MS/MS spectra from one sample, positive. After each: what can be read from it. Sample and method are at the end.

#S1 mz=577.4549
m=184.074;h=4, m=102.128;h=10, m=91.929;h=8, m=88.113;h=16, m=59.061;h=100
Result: Small ions: 102.128 C6H16N+, 88.113 C5H14N+, 59.061 C2H7N2+. No confident formula. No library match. Eluted at 361 s.

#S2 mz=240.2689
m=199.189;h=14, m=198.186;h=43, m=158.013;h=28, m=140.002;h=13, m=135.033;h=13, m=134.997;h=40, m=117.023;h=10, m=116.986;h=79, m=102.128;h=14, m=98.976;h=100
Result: Tentative composition C16H34N+. This spectrum alone may not be enough to confirm it. Some main peaks are unassigned, so the spectrum may be mixed. Eluted at 586 s.

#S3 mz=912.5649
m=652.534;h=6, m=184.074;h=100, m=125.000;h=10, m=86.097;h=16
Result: Tentative composition C50H84NNaO10P+. Another ion of the same compound would help confirm this. Confidence 0.64. Eluted at 713 s.
Annotated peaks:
- 86.097: C5H12N+

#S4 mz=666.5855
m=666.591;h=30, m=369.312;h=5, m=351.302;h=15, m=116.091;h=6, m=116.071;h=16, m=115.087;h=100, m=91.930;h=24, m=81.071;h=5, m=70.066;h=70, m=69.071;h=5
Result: Likely formula C40H76N2O5 ([M+H]+, ion C40H77N2O5+). What was isolated is the M+1 isotope of that ion. Confidence 0.70. Eluted at 779 s.

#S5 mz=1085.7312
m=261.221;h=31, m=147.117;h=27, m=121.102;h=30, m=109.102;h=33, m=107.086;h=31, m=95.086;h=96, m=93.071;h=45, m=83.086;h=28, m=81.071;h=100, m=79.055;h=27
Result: Small ions: 121.102 C9H13+, 109.102 C8H13+, 107.086 C8H11+, 95.086 C7H11+, 93.071 C7H9+, 83.086 C6H11+, 81.071 C6H9+, 79.055 C6H7+. No confident formula. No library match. Eluted at 819 s.

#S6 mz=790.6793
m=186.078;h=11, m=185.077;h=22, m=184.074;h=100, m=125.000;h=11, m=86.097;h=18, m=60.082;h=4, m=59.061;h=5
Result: Tentative composition C44H93N3O6P+. Another ion of the same compound would help confirm this. Confidence 0.80. Eluted at 849 s.
Annotated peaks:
- 59.061: C2H7N2+
- 60.082: C3H10N+
- 86.097: C5H12N+

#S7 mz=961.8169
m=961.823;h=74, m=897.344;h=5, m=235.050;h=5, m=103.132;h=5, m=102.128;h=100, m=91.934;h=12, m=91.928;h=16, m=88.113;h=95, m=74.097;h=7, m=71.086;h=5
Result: Ion formula C61H110NaO6+; adduct and structure open. A better scan would help confirm this. Some main peaks are unassigned, so the spectrum may be mixed. Eluted at 1036 s.

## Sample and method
Organism: Homo sapiens
Instrument: Q-Exactive
Study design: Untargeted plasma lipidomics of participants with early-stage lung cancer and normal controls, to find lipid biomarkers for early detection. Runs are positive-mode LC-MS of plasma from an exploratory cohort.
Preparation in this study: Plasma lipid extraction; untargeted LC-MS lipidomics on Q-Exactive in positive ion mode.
Clinical group: early-stage lung cancer
Material: plasma
Method: positive mode LC-MS, Q-Exactive
Study: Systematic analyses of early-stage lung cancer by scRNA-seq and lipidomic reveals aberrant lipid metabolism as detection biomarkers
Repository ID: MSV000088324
